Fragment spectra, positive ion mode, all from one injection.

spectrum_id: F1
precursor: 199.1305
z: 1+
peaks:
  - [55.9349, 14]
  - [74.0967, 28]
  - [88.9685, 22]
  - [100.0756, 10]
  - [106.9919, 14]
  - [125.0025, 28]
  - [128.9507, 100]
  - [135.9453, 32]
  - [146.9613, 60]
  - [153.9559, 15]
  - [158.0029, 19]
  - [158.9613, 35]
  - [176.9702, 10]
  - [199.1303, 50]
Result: Best ion formula, uncertain: C9H20NaO3+. Another ion of the same compound would help confirm this. Some main peaks are unassigned, so the spectrum may be mixed. tR 174 s.

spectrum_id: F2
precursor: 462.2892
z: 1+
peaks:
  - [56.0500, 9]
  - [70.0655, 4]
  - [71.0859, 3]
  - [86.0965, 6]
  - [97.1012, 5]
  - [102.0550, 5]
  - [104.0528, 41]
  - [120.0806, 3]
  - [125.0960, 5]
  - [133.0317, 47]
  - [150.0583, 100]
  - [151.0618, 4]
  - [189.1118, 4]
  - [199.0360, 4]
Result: Best ion formula, uncertain: C23H44NO6S+. (p = 0.72). tR 176 s.
Peak assignments: m/z 56.0500 C3H6N+; m/z 70.0655 C4H8N+; m/z 86.0965 C5H12N+; m/z 97.1012 C7H13+; m/z 102.0550 C4H8NO2+; m/z 104.0528 C4H10NS+; m/z 125.0960 C8H13O+; m/z 133.0317 C5H9O2S+; m/z 150.0583 C5H12NO2S+; m/z 189.1118 C9H17O4+

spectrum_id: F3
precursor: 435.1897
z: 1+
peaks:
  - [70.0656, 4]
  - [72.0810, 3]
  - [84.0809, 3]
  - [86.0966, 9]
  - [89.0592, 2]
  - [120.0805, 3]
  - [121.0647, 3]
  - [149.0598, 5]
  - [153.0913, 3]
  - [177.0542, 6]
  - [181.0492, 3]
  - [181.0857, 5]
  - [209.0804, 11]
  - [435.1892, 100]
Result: Likely formula C23H28N2O5 ([M+Na]+, ion C23H28N2NaO5+). Class: Cinnamic acids and derivatives. Another ion of the same compound would help confirm this. (p = 0.87). tR 179 s.
Peak assignments: m/z 70.0656 C4H8N+; m/z 72.0810 C4H10N+; m/z 84.0809 C5H10N+; m/z 86.0966 C5H12N+; m/z 120.0805 C8H10N+; m/z 121.0647 C8H9O+; m/z 149.0598 C9H9O2+; m/z 153.0913 C9H13O2+; m/z 177.0542 C10H9O3+; m/z 181.0492 C9H9O4+; m/z 181.0857 C10H13O3+; m/z 209.0804 C11H13O4+; m/z 435.1892 C23H28N2NaO5+ precursor

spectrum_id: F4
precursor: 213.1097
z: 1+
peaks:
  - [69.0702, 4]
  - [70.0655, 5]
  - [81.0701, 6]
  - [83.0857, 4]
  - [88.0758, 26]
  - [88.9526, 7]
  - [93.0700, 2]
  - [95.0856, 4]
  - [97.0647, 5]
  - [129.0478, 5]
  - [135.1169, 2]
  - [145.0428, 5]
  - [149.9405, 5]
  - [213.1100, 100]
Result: By mass alone: 88.0758 C4H10NO+, 83.0857 C6H11+, 70.0655 C4H8N+, 69.0702 C5H9+. Commonly read as 70.0655 (proline immonium), though other structures fit. No confident formula. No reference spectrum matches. tR 168 s.

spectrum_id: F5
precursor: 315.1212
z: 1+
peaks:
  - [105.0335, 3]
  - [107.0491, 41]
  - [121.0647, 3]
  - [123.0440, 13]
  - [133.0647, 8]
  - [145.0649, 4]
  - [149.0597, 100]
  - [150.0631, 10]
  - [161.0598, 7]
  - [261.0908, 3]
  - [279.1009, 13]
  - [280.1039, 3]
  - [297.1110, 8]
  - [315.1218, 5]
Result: Likely formula C18H18O5 ([M+H]+, ion C18H19O5+). (p = 0.99). tR 180 s.
Peak assignments: m/z 107.0491 C7H7O+; m/z 123.0440 C7H7O2+; m/z 133.0647 C9H9O+; m/z 149.0597 C9H9O2+; m/z 161.0598 C10H9O2+; m/z 279.1009 C18H15O3+ (2 H2O lost); m/z 297.1110 C18H17O4+ (H2O lost); m/z 315.1218 C18H19O5+ precursor
Structure candidates for C18H18O5 [M+H]+, most likely first: 0.23 4-Hydroxyenterolactone, O=C1OCC(Cc2cccc(O)c2)C1Cc1ccc(O)c(O)c1; 0.20 4'-Hydroxyenterolactone, O=C1OCC(Cc2ccc(O)c(O)c2)C1Cc1cccc(O)c1; 0.06 5-Hydroxyenterolactone, O=C1OCC(Cc2cccc(O)c2)C1Cc1cc(O)cc(O)c1; 0.05 2'-Hydroxyenterolactone, O=C1OCC(Cc2cccc(O)c2O)C1Cc1cccc(O)c1; 0.46 none of these

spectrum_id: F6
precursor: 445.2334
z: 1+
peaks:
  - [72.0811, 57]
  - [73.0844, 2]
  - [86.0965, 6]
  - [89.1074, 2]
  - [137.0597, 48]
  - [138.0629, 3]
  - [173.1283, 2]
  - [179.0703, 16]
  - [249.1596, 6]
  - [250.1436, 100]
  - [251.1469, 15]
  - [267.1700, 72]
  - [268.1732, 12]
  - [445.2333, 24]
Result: Tentatively JBIR-94, COc1cc(CCC(=O)NCCCCNC(=O)CCc2ccc(O)c(OC)c2)ccc1O (C24H32N2O6, [M+H]+). (p = 0.70). tR 170 s.
Peak assignments: m/z 72.0811 C4H10N+; m/z 86.0965 C5H12N+; m/z 137.0597 C8H9O2+; m/z 179.0703 C10H11O3+; m/z 249.1596 C14H21N2O2+; m/z 250.1436 C14H20NO3+; m/z 267.1700 C14H23N2O3+; m/z 445.2333 C24H33N2O6+ precursor
Structure candidates for C24H32N2O6 [M+H]+, most likely first: 0.70 JBIR-94, COc1cc(CCC(=O)NCCCCNC(=O)CCc2ccc(O)c(OC)c2)ccc1O; 0.30 none of these

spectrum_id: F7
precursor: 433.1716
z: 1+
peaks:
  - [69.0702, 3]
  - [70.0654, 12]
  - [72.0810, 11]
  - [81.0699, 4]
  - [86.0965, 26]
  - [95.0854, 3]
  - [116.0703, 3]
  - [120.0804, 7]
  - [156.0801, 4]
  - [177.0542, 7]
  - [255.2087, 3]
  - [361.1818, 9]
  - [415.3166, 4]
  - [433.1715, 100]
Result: Best ion formula, uncertain: C23H26N2NaO5+. A better scan would help confirm this. (p = 0.65). tR 176 s.
Peak assignments: m/z 69.0702 C5H9+; m/z 70.0654 C4H8N+; m/z 72.0810 C4H10N+; m/z 81.0699 C6H9+; m/z 86.0965 C5H12N+; m/z 95.0854 C7H11+; m/z 116.0703 C5H10NO2+; m/z 120.0804 C8H10N+; m/z 156.0801 C11H10N+; m/z 177.0542 C10H9O3+; m/z 433.1715 C23H26N2NaO5+ precursor

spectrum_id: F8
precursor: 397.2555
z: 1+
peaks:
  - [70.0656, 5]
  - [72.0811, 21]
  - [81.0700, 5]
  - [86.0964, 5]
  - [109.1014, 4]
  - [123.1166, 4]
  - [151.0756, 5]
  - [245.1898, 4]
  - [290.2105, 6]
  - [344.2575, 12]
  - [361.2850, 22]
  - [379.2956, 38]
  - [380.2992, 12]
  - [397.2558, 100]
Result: By mass alone: 123.1166 C9H15+, 109.1014 C8H13+, 86.0964 C5H12N+, 81.0700 C6H9+, 72.0811 C4H10N+, 70.0656 C4H8N+. No confident formula. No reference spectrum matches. tR 178 s.

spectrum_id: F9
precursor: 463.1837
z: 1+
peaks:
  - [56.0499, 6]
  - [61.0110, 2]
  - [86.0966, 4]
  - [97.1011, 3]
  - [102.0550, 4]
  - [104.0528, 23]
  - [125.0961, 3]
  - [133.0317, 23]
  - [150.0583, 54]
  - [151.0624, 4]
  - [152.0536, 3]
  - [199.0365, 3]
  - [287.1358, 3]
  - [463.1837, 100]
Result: Best ion formula, uncertain: C24H28N2NaO6+. Some main peaks are unassigned, so the spectrum may be mixed. tR 178 s.

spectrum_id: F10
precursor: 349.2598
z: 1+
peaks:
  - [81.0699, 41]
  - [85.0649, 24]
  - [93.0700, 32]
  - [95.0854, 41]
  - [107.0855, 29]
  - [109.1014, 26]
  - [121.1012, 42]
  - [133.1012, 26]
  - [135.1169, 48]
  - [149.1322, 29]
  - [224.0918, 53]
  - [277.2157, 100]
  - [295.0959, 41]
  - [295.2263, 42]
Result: By mass alone: 149.1322 C11H17+, 135.1169 C10H15+, 133.1012 C10H13+, 121.1012 C9H13+, 109.1014 C8H13+, 107.0855 C8H11+, 95.0854 C7H11+, 93.0700 C7H9+, 81.0699 C6H9+. No confident formula. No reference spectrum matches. tR 177 s.

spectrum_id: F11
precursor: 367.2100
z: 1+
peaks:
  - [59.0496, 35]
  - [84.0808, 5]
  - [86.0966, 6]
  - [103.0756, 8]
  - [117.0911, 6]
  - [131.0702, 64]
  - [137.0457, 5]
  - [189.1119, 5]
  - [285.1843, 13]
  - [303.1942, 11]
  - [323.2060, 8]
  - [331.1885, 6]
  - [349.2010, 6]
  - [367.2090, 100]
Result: Best ion formula, uncertain: C20H31O6+. The call may need more than this one scan. (p = 0.57). tR 175 s.
Peak assignments: m/z 59.0496 C3H7O+; m/z 103.0756 C5H11O2+; m/z 117.0911 C6H13O2+; m/z 131.0702 C6H11O3+; m/z 189.1119 C9H17O4+; m/z 285.1843 C19H25O2+ (CH6O4 lost); m/z 303.1942 C19H27O3+ (CH2O2 + H2O lost); m/z 331.1885 C20H27O4+ (2 H2O lost); m/z 349.2010 C20H29O5+ (H2O lost); m/z 367.2090 C20H31O6+ precursor

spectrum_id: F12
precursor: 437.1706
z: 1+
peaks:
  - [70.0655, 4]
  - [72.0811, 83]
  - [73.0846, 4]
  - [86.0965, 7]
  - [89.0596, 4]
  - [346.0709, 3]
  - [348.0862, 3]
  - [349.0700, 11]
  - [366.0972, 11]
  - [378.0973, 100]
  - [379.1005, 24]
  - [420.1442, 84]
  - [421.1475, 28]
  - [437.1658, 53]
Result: Losses from the precursor: NH3 to 420.1442, C3H9N to 378.0973. By mass alone: 86.0965 C5H12N+, 72.0811 C4H10N+. Tentative formulas, best first: C22H26N2NaO6+ (score 0.10, explains 90%). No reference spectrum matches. tR 171 s.

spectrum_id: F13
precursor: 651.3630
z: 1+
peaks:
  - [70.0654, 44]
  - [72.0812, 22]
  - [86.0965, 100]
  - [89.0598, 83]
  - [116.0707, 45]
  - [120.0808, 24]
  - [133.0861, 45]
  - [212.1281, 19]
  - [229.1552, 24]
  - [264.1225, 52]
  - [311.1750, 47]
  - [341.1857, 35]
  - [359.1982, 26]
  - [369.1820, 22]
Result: Best ion formula, uncertain: C32H51N4O10+. (p = 0.64). tR 173 s.
Peak assignments: m/z 70.0654 C4H8N+; m/z 72.0812 C4H10N+; m/z 86.0965 C5H12N+; m/z 89.0598 C4H9O2+; m/z 116.0707 C5H10NO2+; m/z 120.0808 C8H10N+; m/z 133.0861 C6H13O3+; m/z 212.1281 C11H18NO3+; m/z 229.1552 C11H21N2O3+; m/z 264.1225 C14H18NO4+; m/z 311.1750 C19H23N2O2+; m/z 341.1857 C20H25N2O3+; m/z 359.1982 C20H27N2O4+; m/z 369.1820 C21H25N2O4+

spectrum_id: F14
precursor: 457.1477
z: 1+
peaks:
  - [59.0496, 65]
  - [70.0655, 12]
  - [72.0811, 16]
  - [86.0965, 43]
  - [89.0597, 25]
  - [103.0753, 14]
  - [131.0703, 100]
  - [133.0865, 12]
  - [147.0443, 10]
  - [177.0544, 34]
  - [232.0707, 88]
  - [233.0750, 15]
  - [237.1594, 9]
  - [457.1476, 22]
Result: By mass alone: 133.0865 C6H13O3+, 89.0597 C4H9O2+, 86.0965 C5H12N+, 72.0811 C4H10N+, 70.0655 C4H8N+, 59.0496 C3H7O+. Commonly read as 89.0597 (polyethylene glycol unit), 86.0965 (leucine or isoleucine immonium), though other structures fit. No confident formula. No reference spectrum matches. tR 179 s.

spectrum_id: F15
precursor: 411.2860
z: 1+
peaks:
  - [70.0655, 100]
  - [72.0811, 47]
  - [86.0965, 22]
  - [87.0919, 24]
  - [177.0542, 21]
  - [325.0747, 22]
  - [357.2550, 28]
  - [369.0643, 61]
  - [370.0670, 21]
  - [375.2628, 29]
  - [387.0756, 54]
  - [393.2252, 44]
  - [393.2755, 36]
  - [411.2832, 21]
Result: Best ion formula, uncertain: C22H39N2O5+. A better scan would help confirm this. (p = 0.84). tR 172 s.
Peak assignments: m/z 70.0655 C4H8N+; m/z 72.0811 C4H10N+; m/z 86.0965 C5H12N+; m/z 87.0919 C4H11N2+; m/z 177.0542 C10H9O3+; m/z 357.2550 C22H33N2O2+ (3 H2O lost); m/z 375.2628 C22H35N2O3+ (2 H2O lost); m/z 393.2755 C22H37N2O4+ (H2O lost); m/z 411.2832 C22H39N2O5+ precursor

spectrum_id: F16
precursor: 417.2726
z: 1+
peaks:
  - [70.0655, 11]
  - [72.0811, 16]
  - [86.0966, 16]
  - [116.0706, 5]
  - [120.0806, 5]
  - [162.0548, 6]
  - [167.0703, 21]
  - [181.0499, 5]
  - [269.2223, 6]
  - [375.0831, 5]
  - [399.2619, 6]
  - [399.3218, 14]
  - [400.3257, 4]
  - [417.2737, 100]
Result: Best ion formula, uncertain: C22H38N2NaO4+. Another ion of the same compound would help confirm this. (p = 0.63). tR 171 s.
Peak assignments: m/z 70.0655 C4H8N+; m/z 72.0811 C4H10N+; m/z 86.0966 C5H12N+; m/z 116.0706 C5H10NO2+; m/z 120.0806 C8H10N+; m/z 162.0548 C9H8NO2+; m/z 167.0703 C9H11O3+; m/z 181.0499 C9H9O4+; m/z 399.2619 C22H36N2NaO3+ (H2O lost); m/z 417.2737 C22H38N2NaO4+ precursor

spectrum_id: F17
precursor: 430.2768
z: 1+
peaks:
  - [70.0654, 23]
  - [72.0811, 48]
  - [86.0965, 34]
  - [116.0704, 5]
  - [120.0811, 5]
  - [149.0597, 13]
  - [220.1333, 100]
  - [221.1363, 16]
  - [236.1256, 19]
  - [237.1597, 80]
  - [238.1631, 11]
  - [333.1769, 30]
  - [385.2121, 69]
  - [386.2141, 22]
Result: By mass alone: 86.0965 C5H12N+, 72.0811 C4H10N+, 70.0654 C4H8N+. Commonly read as 86.0965 (leucine or isoleucine immonium), 70.0654 (proline immonium), though other structures fit. No confident formula. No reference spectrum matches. tR 179 s.

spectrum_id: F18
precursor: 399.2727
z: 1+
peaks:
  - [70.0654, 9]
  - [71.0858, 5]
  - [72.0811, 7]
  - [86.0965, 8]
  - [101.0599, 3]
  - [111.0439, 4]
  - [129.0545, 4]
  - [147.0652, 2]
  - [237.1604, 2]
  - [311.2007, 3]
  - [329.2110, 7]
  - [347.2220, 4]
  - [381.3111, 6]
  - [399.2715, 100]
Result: By mass alone: 86.0965 C5H12N+, 72.0811 C4H10N+, 71.0858 C5H11+, 70.0654 C4H8N+. Commonly read as 86.0965 (leucine or isoleucine immonium), 70.0654 (proline immonium), though other structures fit. No confident formula. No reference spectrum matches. tR 174 s.

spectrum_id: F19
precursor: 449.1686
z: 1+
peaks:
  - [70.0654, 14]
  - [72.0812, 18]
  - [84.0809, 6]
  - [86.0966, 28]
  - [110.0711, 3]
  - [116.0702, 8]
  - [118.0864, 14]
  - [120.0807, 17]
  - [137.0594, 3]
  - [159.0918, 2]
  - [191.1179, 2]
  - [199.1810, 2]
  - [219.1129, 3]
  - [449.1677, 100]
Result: By mass alone: 159.0918 C10H11N2+, 120.0807 C8H10N+, 118.0864 C5H12NO2+, 116.0702 C5H10NO2+, 86.0966 C5H12N+, 84.0809 C5H10N+, 72.0812 C4H10N+, 70.0654 C4H8N+. Commonly read as 120.0807 (phenylalanine immonium), 86.0966 (leucine or isoleucine immonium), 84.0809 (lysine or pipecolate immonium), though other structures fit. No confident formula. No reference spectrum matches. tR 169 s.

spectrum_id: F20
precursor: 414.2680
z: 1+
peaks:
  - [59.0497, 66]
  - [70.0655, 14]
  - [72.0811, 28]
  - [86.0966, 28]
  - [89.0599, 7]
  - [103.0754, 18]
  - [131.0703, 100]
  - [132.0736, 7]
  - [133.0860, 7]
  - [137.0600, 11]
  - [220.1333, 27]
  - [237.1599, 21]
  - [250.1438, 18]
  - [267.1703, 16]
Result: Best ion formula, uncertain: C18H40NO9+. The call may need more than this one scan. (p = 0.58). tR 173 s.
Peak assignments: m/z 59.0497 C3H7O+; m/z 89.0599 C4H9O2+; m/z 103.0754 C5H11O2+; m/z 131.0703 C6H11O3+; m/z 133.0860 C6H13O3+; m/z 137.0600 C8H9O2+; m/z 220.1333 C13H18NO2+

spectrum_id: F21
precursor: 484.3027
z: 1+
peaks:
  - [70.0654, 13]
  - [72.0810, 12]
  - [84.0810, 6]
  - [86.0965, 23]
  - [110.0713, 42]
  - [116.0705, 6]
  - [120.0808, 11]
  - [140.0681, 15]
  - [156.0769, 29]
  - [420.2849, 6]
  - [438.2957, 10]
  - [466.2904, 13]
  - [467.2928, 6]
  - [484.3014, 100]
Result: Best ion formula, uncertain: C24H42N3O7+. A better scan would help confirm this. (p = 0.68). tR 177 s.
Peak assignments: m/z 70.0654 C4H8N+; m/z 72.0810 C4H10N+; m/z 84.0810 C5H10N+; m/z 86.0965 C5H12N+; m/z 110.0713 C5H8N3+; m/z 116.0705 C5H10NO2+; m/z 120.0808 C8H10N+; m/z 156.0769 C6H10N3O2+; m/z 420.2849 C23H38N3O4+ (CH2O2 + H2O lost); m/z 438.2957 C23H40N3O5+ (CH2O2 lost); m/z 466.2904 C24H40N3O6+ (H2O lost); m/z 484.3014 C24H42N3O7+ precursor

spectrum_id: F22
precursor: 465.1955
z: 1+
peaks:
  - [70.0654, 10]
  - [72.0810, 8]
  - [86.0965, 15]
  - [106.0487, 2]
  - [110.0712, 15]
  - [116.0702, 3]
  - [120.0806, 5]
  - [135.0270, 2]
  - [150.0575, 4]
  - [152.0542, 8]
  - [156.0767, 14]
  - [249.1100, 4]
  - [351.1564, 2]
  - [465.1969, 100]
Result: Best ion formula, uncertain: C21H29N4O8+. The call may need more than this one scan. (p = 0.53). tR 174 s.
Peak assignments: m/z 70.0654 C4H8N+; m/z 72.0810 C4H10N+; m/z 86.0965 C5H12N+; m/z 110.0712 C5H8N3+; m/z 116.0702 C5H10NO2+; m/z 120.0806 C8H10N+; m/z 156.0767 C6H10N3O2+; m/z 249.1100 C12H15N3O3+•; m/z 351.1564 C17H23N2O6+; m/z 465.1969 C21H29N4O8+ precursor

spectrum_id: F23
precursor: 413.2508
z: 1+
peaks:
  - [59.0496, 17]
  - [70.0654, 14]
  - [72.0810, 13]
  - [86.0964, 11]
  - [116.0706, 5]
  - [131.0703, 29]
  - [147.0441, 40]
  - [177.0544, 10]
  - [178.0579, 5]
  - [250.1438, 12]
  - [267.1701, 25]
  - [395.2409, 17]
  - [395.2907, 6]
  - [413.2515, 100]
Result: Losses from the precursor: H2O to 395.2409. By mass alone: 116.0706 C5H10NO2+, 86.0964 C5H12N+, 72.0810 C4H10N+, 70.0654 C4H8N+, 59.0496 C3H7O+. Commonly read as 86.0964 (leucine or isoleucine immonium), 70.0654 (proline immonium), though other structures fit. No confident formula. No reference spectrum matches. tR 176 s.

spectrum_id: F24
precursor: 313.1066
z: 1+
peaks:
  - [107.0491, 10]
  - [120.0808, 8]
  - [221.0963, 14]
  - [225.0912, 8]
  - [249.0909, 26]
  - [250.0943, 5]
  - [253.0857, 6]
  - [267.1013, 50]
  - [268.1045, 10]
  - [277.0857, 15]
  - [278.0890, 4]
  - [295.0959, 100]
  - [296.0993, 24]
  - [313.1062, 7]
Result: Likely formula C18H16O5 ([M+H]+, ion C18H17O5+). (p = 0.86). tR 172 s.
Peak assignments: m/z 107.0491 C7H7O+; m/z 221.0963 C16H13O+ (C2H4O4 lost); m/z 225.0912 C15H13O2+ (C3H4O3 lost); m/z 249.0909 C17H13O2+ (CH2O2 + H2O lost); m/z 253.0857 C16H13O3+ (C2H4O2 lost); m/z 267.1013 C17H15O3+ (CH2O2 lost); m/z 277.0857 C18H13O3+ (2 H2O lost); m/z 295.0959 C18H15O4+ (H2O lost); m/z 313.1062 C18H17O5+ precursor

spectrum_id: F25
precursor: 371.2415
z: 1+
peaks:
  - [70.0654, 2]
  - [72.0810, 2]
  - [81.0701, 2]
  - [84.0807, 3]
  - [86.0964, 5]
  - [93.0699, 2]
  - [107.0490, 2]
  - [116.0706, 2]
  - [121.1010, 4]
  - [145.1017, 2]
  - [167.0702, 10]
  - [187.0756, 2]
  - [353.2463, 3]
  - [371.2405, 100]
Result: By mass alone: 145.1017 C11H13+, 121.1010 C9H13+, 116.0706 C5H10NO2+, 93.0699 C7H9+, 86.0964 C5H12N+, 84.0807 C5H10N+, 81.0701 C6H9+, 72.0810 C4H10N+, 70.0654 C4H8N+. Commonly read as 86.0964 (leucine or isoleucine immonium), 84.0807 (lysine or pipecolate immonium), 70.0654 (proline immonium), though other structures fit. No confident formula. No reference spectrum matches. tR 180 s.

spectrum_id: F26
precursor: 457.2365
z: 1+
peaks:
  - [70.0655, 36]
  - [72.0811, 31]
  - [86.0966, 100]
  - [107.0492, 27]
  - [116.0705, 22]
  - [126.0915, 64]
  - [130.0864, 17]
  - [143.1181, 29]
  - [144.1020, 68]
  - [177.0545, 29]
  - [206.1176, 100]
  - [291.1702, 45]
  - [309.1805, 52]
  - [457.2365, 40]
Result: Best ion formula, uncertain: C25H33N2O6+. (p = 0.50). tR 169 s.
Peak assignments: m/z 70.0655 C4H8N+; m/z 72.0811 C4H10N+; m/z 86.0966 C5H12N+; m/z 107.0492 C7H7O+; m/z 116.0705 C5H10NO2+; m/z 126.0915 C7H12NO+; m/z 130.0864 C6H12NO2+; m/z 143.1181 C7H15N2O+; m/z 144.1020 C7H14NO2+; m/z 177.0545 C10H9O3+; m/z 206.1176 C12H16NO2+; m/z 291.1702 C16H23N2O3+; m/z 309.1805 C16H25N2O4+; m/z 457.2365 C25H33N2O6+ precursor
Structure candidates for C25H32N2O6 [M+H]+, most likely first: 0.12 O=C(O)CCCN(CCCNC(=O)CCc1ccc(O)cc1)C(=O)CCc1ccc(O)cc1 (in silico); 0.88 none of these

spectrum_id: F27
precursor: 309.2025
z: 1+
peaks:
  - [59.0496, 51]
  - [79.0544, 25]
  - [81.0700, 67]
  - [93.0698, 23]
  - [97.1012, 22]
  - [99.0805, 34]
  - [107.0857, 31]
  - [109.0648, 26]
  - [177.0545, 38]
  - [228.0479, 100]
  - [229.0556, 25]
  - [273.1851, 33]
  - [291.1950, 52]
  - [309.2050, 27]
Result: By mass alone: 107.0857 C8H11+, 97.1012 C7H13+, 93.0698 C7H9+, 81.0700 C6H9+, 79.0544 C6H7+, 59.0496 C3H7O+. No confident formula. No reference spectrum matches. tR 178 s.

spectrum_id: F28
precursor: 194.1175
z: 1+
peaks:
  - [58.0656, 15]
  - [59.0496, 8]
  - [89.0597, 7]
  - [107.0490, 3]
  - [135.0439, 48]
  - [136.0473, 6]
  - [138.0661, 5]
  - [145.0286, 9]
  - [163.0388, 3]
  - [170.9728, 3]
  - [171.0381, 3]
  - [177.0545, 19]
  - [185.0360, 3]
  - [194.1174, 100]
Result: Best ion formula, uncertain: C11H16NO2+. (p = 0.79). tR 174 s.
Peak assignments: m/z 58.0656 C3H8N+; m/z 59.0496 C3H7O+; m/z 107.0490 C7H7O+ (C4H9NO lost); m/z 135.0439 C8H7O2+ (C3H9N lost); m/z 194.1174 C11H16NO2+ precursor
Structure candidates for C11H16NO2 [M]+, most likely first: 0.16 (4-carboxyphenyl)methyl-trimethylazanium, C[N+](C)(C)Cc1ccc(C(=O)O)cc1; 0.84 none of these

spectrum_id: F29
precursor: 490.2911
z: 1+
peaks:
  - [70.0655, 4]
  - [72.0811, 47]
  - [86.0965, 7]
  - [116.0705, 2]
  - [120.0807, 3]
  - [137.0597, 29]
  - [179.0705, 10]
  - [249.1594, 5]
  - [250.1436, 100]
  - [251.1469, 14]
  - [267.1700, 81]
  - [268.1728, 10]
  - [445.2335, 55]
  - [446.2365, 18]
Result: Best ion formula, uncertain: C26H40N3O6+. (p = 0.55). tR 170 s.
Peak assignments: m/z 70.0655 C4H8N+; m/z 72.0811 C4H10N+; m/z 86.0965 C5H12N+; m/z 137.0597 C8H9O2+; m/z 179.0705 C10H11O3+; m/z 249.1594 C14H21N2O2+; m/z 250.1436 C14H20NO3+; m/z 267.1700 C14H23N2O3+; m/z 445.2335 C24H33N2O6+ (C2H7N lost)

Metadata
Species: Mus musculus
Mass spectrometer: Q Exactive
Preparation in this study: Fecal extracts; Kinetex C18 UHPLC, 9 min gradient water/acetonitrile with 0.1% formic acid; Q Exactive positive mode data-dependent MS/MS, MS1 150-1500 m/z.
Method: C18 UHPLC, Q Exactive, positive mode
Material: feces
Strain: C57BL/6N
Data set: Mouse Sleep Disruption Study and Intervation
